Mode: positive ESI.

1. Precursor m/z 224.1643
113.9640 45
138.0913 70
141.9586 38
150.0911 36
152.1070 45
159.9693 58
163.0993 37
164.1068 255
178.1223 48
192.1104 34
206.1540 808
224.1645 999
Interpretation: Likely formula C13H21NO2 ([M+H]+, ion C13H22NO2+). Estimated probability 0.86. Retention time: 8.1 min.
Peak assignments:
- m/z 138.0913 C8H12NO+ loss of C5H10O
- m/z 150.0911 C9H12NO+ loss of C4H10O
- m/z 152.1070 C9H14NO+ loss of C4H8O
- m/z 164.1068 C10H14NO+ loss of C3H8O
- m/z 178.1223 C11H16NO+ loss of C2H6O
- m/z 206.1540 C13H20NO+ loss of H2O
- m/z 224.1645 C13H22NO2+ (precursor)

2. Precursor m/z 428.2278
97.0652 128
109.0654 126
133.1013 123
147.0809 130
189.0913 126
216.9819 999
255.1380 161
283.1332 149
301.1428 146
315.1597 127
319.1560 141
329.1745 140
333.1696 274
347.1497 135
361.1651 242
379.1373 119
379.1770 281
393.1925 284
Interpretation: Likely formula C21H30O8 ([M+NH4]+, ion C21H34NO8+). Estimated probability 0.91. Retention time: 8.2 min.
Peak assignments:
- m/z 97.0652 C6H9O+
- m/z 109.0654 C7H9O+
- m/z 133.1013 C10H13+
- m/z 147.0809 C10H11O+
- m/z 189.0913 C12H13O2+
- m/z 283.1332 C18H19O3+
- m/z 315.1597 C19H23O4+
- m/z 319.1560 C18H23O5+
- m/z 347.1497 C19H23O6+ loss of C2H11NO2
- m/z 361.1651 C20H25O6+ loss of CH9NO2
- m/z 379.1770 C20H27O7+ loss of CH7NO
- m/z 393.1925 C21H29O7+ loss of H2O + NH3

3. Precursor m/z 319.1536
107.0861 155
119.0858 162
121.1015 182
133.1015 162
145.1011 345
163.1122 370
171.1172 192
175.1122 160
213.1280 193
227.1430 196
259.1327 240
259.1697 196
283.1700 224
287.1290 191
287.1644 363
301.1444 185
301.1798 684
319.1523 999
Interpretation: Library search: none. No formula scored well. Neutral losses: H2O to 301.1444, CH4O to 287.1290, C2H4O2 to 259.1327. By mass alone: 171.1172 C13H15+, 163.1122 C11H15O+, 133.1015 C10H13+, 121.1015 C9H13+, 119.0858 C9H11+, 107.0861 C8H11+. Retention time: 8.3 min.

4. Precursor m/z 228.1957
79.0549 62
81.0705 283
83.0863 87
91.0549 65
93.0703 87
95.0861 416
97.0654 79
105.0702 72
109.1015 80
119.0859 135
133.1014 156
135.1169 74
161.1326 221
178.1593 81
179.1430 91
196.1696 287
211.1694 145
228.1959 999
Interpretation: Likely formula C13H25NO2 ([M+H]+, ion C13H26NO2+). Estimated probability 0.89. Retention time: 8.5 min.
Peak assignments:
- m/z 79.0549 C6H7+
- m/z 81.0705 C6H9+
- m/z 83.0863 C6H11+
- m/z 91.0549 C7H7+
- m/z 93.0703 C7H9+
- m/z 95.0861 C7H11+
- m/z 97.0654 C6H9O+
- m/z 105.0702 C8H9+
- m/z 109.1015 C8H13+
- m/z 119.0859 C9H11+
- m/z 133.1014 C10H13+ loss of C3H13NO2
- m/z 135.1169 C10H15+ loss of C3H11NO2
- m/z 161.1326 C12H17+ loss of CH9NO2
- m/z 178.1593 C12H20N+ loss of CH6O2
- m/z 179.1430 C12H19O+ loss of CH7NO
- m/z 196.1696 C12H22NO+ loss of CH4O
- m/z 211.1694 C13H23O2+ loss of NH3
- m/z 228.1959 C13H26NO2+ (precursor)

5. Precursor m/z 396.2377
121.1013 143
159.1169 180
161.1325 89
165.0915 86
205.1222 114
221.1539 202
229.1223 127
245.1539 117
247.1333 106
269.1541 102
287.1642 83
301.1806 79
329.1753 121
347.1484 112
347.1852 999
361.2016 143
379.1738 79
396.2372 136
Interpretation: Likely formula C21H30O6 ([M+NH4]+, ion C21H34NO6+). Retention time: 8.6 min.

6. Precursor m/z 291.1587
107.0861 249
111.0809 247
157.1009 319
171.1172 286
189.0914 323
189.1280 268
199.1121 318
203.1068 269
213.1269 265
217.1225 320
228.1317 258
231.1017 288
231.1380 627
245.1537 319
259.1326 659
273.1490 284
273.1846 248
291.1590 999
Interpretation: The ion is C17H23O4+. Estimated probability 0.99. Retention time: 8.7 min.
Peak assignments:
- m/z 107.0861 C8H11+
- m/z 111.0809 C7H11O+
- m/z 157.1009 C12H13+
- m/z 171.1172 C13H15+
- m/z 189.0914 C12H13O2+
- m/z 189.1280 C13H17O+
- m/z 199.1121 C14H15O+ loss of C3H8O3
- m/z 203.1068 C13H15O2+ loss of C4H8O2
- m/z 217.1225 C14H17O2+ loss of C3H6O2
- m/z 231.1017 C14H15O3+ loss of C3H8O
- m/z 231.1380 C15H19O2+ loss of C2H4O2
- m/z 245.1537 C16H21O2+ loss of CH2O2
- m/z 273.1490 C17H21O3+ loss of H2O
- m/z 291.1590 C17H23O4+ (precursor)

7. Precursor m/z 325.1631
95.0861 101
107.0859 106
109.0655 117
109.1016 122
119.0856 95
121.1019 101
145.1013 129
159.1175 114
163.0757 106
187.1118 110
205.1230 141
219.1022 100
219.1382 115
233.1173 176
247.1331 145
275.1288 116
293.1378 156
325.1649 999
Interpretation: Likely formula C17H24O6 ([M+H]+, ion C17H25O6+). Estimated probability 0.85. Retention time: 8.8 min.
Peak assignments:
- m/z 95.0861 C7H11+
- m/z 107.0859 C8H11+
- m/z 109.0655 C7H9O+
- m/z 109.1016 C8H13+
- m/z 119.0856 C9H11+
- m/z 121.1019 C9H13+
- m/z 145.1013 C11H13+
- m/z 159.1175 C12H15+
- m/z 163.0757 C10H11O2+
- m/z 187.1118 C13H15O+
- m/z 205.1230 C13H17O2+
- m/z 219.1022 C13H15O3+
- m/z 219.1382 C14H19O2+
- m/z 233.1173 C14H17O3+ loss of C3H8O3
- m/z 247.1331 C15H19O3+ loss of C2H6O3
- m/z 275.1288 C16H19O4+ loss of CH6O2
- m/z 325.1649 C17H25O6+ (precursor)

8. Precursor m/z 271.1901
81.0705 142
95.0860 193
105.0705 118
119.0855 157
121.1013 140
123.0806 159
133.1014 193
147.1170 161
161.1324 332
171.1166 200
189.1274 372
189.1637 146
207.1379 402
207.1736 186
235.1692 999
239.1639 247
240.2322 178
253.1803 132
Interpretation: Likely formula C15H26O4 ([M+H]+, ion C15H27O4+). Estimated probability 0.89. Retention time: 8.9 min.
Peak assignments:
- m/z 81.0705 C6H9+
- m/z 95.0860 C7H11+
- m/z 105.0705 C8H9+
- m/z 119.0855 C9H11+
- m/z 121.1013 C9H13+
- m/z 123.0806 C8H11O+
- m/z 133.1014 C10H13+
- m/z 147.1170 C11H15+
- m/z 161.1324 C12H17+
- m/z 171.1166 C13H15+
- m/z 189.1274 C13H17O+ loss of C2H10O3
- m/z 189.1637 C14H21+ loss of CH6O4
- m/z 207.1379 C13H19O2+ loss of C2H8O2
- m/z 235.1692 C15H23O2+ loss of 2 H2O
- m/z 253.1803 C15H25O3+ loss of H2O

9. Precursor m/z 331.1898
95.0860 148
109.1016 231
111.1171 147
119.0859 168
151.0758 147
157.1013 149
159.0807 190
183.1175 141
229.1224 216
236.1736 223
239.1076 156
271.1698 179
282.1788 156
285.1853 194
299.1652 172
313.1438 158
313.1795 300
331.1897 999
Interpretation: The ion is C20H27O4+. Estimated probability 0.98. Retention time: 8.9 min.
Peak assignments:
- m/z 95.0860 C7H11+
- m/z 109.1016 C8H13+
- m/z 111.1171 C8H15+
- m/z 119.0859 C9H11+
- m/z 151.0758 C9H11O2+
- m/z 157.1013 C12H13+
- m/z 159.0807 C11H11O+
- m/z 183.1175 C14H15+
- m/z 229.1224 C15H17O2+
- m/z 271.1698 C18H23O2+ loss of C2H4O2
- m/z 285.1853 C19H25O2+ loss of CH2O2
- m/z 299.1652 C19H23O3+ loss of CH4O
- m/z 331.1897 C20H27O4+ (precursor)

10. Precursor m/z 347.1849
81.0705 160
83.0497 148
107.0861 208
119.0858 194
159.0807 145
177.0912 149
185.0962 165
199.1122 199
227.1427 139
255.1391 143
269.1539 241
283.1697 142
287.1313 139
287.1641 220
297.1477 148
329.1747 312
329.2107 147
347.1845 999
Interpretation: The ion is C20H27O5+. Estimated probability 1.00. Retention time: 9.0 min.
Peak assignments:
- m/z 81.0705 C6H9+
- m/z 83.0497 C5H7O+
- m/z 107.0861 C8H11+
- m/z 119.0858 C9H11+
- m/z 159.0807 C11H11O+
- m/z 177.0912 C11H13O2+
- m/z 185.0962 C13H13O+
- m/z 199.1122 C14H15O+
- m/z 255.1391 C17H19O2+ loss of C3H8O3
- m/z 269.1539 C18H21O2+ loss of C2H6O3
- m/z 283.1697 C19H23O2+ loss of CH2O2 + H2O
- m/z 347.1845 C20H27O5+ (precursor)

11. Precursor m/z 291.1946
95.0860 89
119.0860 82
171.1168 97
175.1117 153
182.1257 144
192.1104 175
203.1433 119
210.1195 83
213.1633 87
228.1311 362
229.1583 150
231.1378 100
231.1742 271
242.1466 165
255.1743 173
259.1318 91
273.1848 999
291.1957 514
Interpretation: Likely formula C18H26O3 ([M+H]+, ion C18H27O3+). Retention time: 9.1 min.

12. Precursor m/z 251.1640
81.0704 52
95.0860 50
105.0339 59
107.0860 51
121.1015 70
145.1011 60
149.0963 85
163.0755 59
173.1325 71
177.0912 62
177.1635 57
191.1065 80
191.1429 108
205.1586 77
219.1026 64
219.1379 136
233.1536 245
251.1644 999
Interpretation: Likely formula C15H22O3 ([M+H]+, ion C15H23O3+). Estimated probability 0.86. Retention time: 9.5 min.
Peak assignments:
- m/z 81.0704 C6H9+
- m/z 95.0860 C7H11+
- m/z 105.0339 C7H5O+
- m/z 107.0860 C8H11+
- m/z 121.1015 C9H13+
- m/z 145.1011 C11H13+
- m/z 149.0963 C10H13O+
- m/z 163.0755 C10H11O2+ loss of C5H12O
- m/z 173.1325 C13H17+ loss of C2H6O3
- m/z 177.0912 C11H13O2+ loss of C4H10O
- m/z 177.1635 C13H21+ loss of C2H2O3
- m/z 191.1065 C12H15O2+ loss of C3H8O
- m/z 191.1429 C13H19O+ loss of C2H4O2
- m/z 205.1586 C14H21O+ loss of CH2O2
- m/z 219.1379 C14H19O2+ loss of CH4O
- m/z 233.1536 C15H21O2+ loss of H2O
- m/z 251.1644 C15H23O3+ (precursor)

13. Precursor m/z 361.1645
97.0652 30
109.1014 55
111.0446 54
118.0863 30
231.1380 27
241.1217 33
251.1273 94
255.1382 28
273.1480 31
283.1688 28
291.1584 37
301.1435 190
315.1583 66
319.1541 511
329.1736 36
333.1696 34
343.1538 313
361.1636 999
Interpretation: Likely formula C20H24O6 ([M+H]+, ion C20H25O6+). Estimated probability 0.84. Retention time: 9.5 min.
Peak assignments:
- m/z 97.0652 C6H9O+
- m/z 109.1014 C8H13+
- m/z 111.0446 C6H7O2+
- m/z 231.1380 C15H19O2+
- m/z 255.1382 C17H19O2+
- m/z 301.1435 C18H21O4+ loss of C2H4O2
- m/z 319.1541 C18H23O5+ loss of C2H2O
- m/z 361.1636 C20H25O6+ (precursor)

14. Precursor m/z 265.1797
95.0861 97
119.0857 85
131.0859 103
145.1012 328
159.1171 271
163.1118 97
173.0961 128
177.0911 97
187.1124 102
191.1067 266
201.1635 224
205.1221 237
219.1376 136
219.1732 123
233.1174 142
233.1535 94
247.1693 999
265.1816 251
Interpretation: Likely formula C16H24O3 ([M+H]+, ion C16H25O3+). Estimated probability 0.87. Retention time: 9.5 min.
Peak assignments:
- m/z 95.0861 C7H11+
- m/z 119.0857 C9H11+
- m/z 131.0859 C10H11+
- m/z 145.1012 C11H13+
- m/z 159.1171 C12H15+
- m/z 163.1118 C11H15O+
- m/z 177.0911 C11H13O2+ loss of C5H12O
- m/z 187.1124 C13H15O+ loss of C3H10O2
- m/z 191.1067 C12H15O2+ loss of C4H10O
- m/z 201.1635 C15H21+ loss of CH2O2 + H2O
- m/z 205.1221 C13H17O2+ loss of C3H8O
- m/z 233.1535 C15H21O2+ loss of CH4O
- m/z 247.1693 C16H23O2+ loss of H2O
- m/z 265.1816 C16H25O3+ (precursor)

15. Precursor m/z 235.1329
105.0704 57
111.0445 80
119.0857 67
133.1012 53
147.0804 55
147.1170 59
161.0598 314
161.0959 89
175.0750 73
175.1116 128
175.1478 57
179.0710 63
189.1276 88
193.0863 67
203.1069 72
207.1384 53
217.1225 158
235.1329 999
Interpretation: Likely formula C14H18O3 ([M+H]+, ion C14H19O3+). Estimated probability 0.71. Retention time: 9.6 min.
Peak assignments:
- m/z 105.0704 C8H9+
- m/z 111.0445 C6H7O2+
- m/z 119.0857 C9H11+
- m/z 133.1012 C10H13+
- m/z 147.0804 C10H11O+ loss of C4H8O2
- m/z 147.1170 C11H15+ loss of C3H4O3
- m/z 161.0598 C10H9O2+ loss of C4H10O
- m/z 161.0959 C11H13O+ loss of C3H6O2
- m/z 175.0750 C11H11O2+ loss of C3H8O
- m/z 175.1116 C12H15O+ loss of C2H4O2
- m/z 179.0710 C10H11O3+ loss of C4H8
- m/z 189.1276 C13H17O+ loss of CH2O2
- m/z 193.0863 C11H13O3+ loss of C3H6
- m/z 203.1069 C13H15O2+ loss of CH4O
- m/z 207.1384 C13H19O2+ loss of CO
- m/z 217.1225 C14H17O2+ loss of H2O
- m/z 235.1329 C14H19O3+ (precursor)

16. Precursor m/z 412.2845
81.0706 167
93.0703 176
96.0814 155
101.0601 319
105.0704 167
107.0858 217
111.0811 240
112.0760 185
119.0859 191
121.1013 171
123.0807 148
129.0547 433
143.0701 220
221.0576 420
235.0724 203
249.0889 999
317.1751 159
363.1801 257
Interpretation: The ion is C26H38NO3+. A better scan would help confirm this. Estimated probability 0.97. Retention time: 9.6 min.
Peak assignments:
- m/z 81.0706 C6H9+
- m/z 93.0703 C7H9+
- m/z 96.0814 C6H10N+
- m/z 101.0601 C5H9O2+
- m/z 105.0704 C8H9+
- m/z 107.0858 C8H11+
- m/z 111.0811 C7H11O+
- m/z 112.0760 C6H10NO+
- m/z 119.0859 C9H11+
- m/z 121.1013 C9H13+
- m/z 123.0807 C8H11O+
- m/z 129.0547 C6H9O3+
- m/z 143.0701 C7H11O3+

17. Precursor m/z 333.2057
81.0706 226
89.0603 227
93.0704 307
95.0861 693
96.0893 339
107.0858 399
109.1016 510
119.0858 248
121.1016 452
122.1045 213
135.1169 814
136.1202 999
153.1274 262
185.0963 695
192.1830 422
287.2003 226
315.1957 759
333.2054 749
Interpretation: Likely formula C20H28O4 ([M+H]+, ion C20H29O4+). Estimated probability 0.76. Retention time: 9.6 min.
Peak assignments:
- m/z 81.0706 C6H9+
- m/z 93.0704 C7H9+
- m/z 95.0861 C7H11+
- m/z 107.0858 C8H11+
- m/z 109.1016 C8H13+
- m/z 119.0858 C9H11+
- m/z 121.1016 C9H13+
- m/z 135.1169 C10H15+
- m/z 153.1274 C10H17O+
- m/z 185.0963 C13H13O+
- m/z 315.1957 C20H27O3+ loss of H2O
- m/z 333.2054 C20H29O4+ (precursor)

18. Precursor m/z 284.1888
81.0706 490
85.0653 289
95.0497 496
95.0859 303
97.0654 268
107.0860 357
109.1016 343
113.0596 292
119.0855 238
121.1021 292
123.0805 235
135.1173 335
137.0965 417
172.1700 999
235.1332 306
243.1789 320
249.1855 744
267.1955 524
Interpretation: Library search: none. No formula scored well. By mass alone: 135.1173 C10H15+, 119.0855 C9H11+, 109.1016 C8H13+, 107.0860 C8H11+, 95.0859 C7H11+, 81.0706 C6H9+. Retention time: 9.8 min.

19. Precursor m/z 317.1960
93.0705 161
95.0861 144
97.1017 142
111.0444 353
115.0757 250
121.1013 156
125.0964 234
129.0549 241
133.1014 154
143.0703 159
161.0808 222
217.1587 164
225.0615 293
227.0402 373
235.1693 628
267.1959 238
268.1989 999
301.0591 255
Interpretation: Likely formula C16H28O6 ([M+H]+, ion C16H29O6+). Estimated probability 0.74. Retention time: 9.9 min.
Peak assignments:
- m/z 93.0705 C7H9+
- m/z 95.0861 C7H11+
- m/z 97.1017 C7H13+
- m/z 111.0444 C6H7O2+
- m/z 115.0757 C6H11O2+
- m/z 121.1013 C9H13+
- m/z 125.0964 C8H13O+
- m/z 129.0549 C6H9O3+
- m/z 133.1014 C10H13+
- m/z 143.0703 C7H11O3+
- m/z 161.0808 C7H13O4+
- m/z 217.1587 C15H21O+
- m/z 235.1693 C15H23O2+ loss of CH6O4

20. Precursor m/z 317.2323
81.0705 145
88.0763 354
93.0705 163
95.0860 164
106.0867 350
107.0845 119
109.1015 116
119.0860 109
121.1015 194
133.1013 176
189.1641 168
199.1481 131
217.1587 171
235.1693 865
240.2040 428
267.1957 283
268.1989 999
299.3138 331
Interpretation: Likely formula C17H32O5 ([M+H]+, ion C17H33O5+). Estimated probability 0.94. Retention time: 10.1 min.
Peak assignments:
- m/z 81.0705 C6H9+
- m/z 93.0705 C7H9+
- m/z 95.0860 C7H11+
- m/z 109.1015 C8H13+
- m/z 119.0860 C9H11+
- m/z 121.1015 C9H13+
- m/z 133.1013 C10H13+
- m/z 189.1641 C14H21+
- m/z 199.1481 C15H19+
- m/z 217.1587 C15H21O+
- m/z 235.1693 C15H23O2+ loss of C2H10O3
- m/z 267.1957 C16H27O3+ loss of CH6O2

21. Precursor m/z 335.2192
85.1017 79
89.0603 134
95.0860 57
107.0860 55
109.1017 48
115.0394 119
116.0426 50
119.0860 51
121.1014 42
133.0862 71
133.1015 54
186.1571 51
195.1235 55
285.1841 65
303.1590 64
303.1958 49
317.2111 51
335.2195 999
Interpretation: Ion formula probably C18H32NaO4+. Estimated probability 0.57. Retention time: 10.1 min.
Peak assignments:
- m/z 85.1017 C6H13+
- m/z 95.0860 C7H11+
- m/z 107.0860 C8H11+
- m/z 109.1017 C8H13+
- m/z 115.0394 C5H7O3+
- m/z 119.0860 C9H11+
- m/z 121.1014 C9H13+
- m/z 133.1015 C10H13+
- m/z 335.2195 C18H32NaO4+ (precursor)

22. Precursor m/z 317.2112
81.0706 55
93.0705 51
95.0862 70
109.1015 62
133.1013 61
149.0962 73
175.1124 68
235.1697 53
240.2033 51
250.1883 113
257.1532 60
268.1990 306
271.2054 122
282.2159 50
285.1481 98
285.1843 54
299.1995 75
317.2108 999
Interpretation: The ion is C20H29O3+. Estimated probability 1.00. Retention time: 10.2 min.
Peak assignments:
- m/z 81.0706 C6H9+
- m/z 93.0705 C7H9+
- m/z 95.0862 C7H11+
- m/z 109.1015 C8H13+
- m/z 133.1013 C10H13+
- m/z 149.0962 C10H13O+
- m/z 175.1124 C12H15O+
- m/z 235.1697 C15H23O2+ loss of C5H6O
- m/z 317.2108 C20H29O3+ (precursor)

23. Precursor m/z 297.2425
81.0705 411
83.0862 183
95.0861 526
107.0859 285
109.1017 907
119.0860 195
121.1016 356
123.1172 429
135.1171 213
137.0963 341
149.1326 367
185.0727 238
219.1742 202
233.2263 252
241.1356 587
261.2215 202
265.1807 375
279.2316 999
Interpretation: The ion is C18H33O3+. Estimated probability 1.00. Retention time: 10.3 min.
Peak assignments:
- m/z 81.0705 C6H9+
- m/z 83.0862 C6H11+
- m/z 95.0861 C7H11+
- m/z 107.0859 C8H11+
- m/z 109.1017 C8H13+
- m/z 119.0860 C9H11+
- m/z 121.1016 C9H13+
- m/z 123.1172 C9H15+
- m/z 135.1171 C10H15+
- m/z 137.0963 C9H13O+
- m/z 149.1326 C11H17+
- m/z 219.1742 C15H23O+ loss of C3H10O2
- m/z 233.2263 C17H29+ loss of CH2O2 + H2O
- m/z 261.2215 C18H29O+ loss of 2 H2O

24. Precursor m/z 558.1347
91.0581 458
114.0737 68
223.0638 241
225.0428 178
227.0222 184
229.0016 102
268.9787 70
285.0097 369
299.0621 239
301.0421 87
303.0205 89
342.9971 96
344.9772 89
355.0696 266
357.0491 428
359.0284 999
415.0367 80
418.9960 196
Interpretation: Reads as siloxane background ion. Estimated probability 0.95. Retention time: 10.3 min.

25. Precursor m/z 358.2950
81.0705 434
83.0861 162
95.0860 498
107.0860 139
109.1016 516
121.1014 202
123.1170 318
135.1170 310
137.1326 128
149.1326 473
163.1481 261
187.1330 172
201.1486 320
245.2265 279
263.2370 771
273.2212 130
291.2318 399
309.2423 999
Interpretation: Likely formula C20H36O4 ([M+NH4]+, ion C20H40NO4+). Estimated probability 0.98. Retention time: 10.5 min.
Peak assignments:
- m/z 81.0705 C6H9+
- m/z 83.0861 C6H11+
- m/z 95.0860 C7H11+
- m/z 107.0860 C8H11+
- m/z 109.1016 C8H13+
- m/z 121.1014 C9H13+
- m/z 123.1170 C9H15+
- m/z 135.1170 C10H15+
- m/z 137.1326 C10H17+
- m/z 149.1326 C11H17+
- m/z 163.1481 C12H19+
- m/z 187.1330 C10H19O3+
- m/z 201.1486 C11H21O3+
- m/z 245.2265 C18H29+
- m/z 263.2370 C18H31O+ loss of C2H9NO3

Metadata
MS platform: Q Exactive
Sample: method: acidic mobile phase; run type: pooled QC
Dataset: 2D-DOM I
Keywords: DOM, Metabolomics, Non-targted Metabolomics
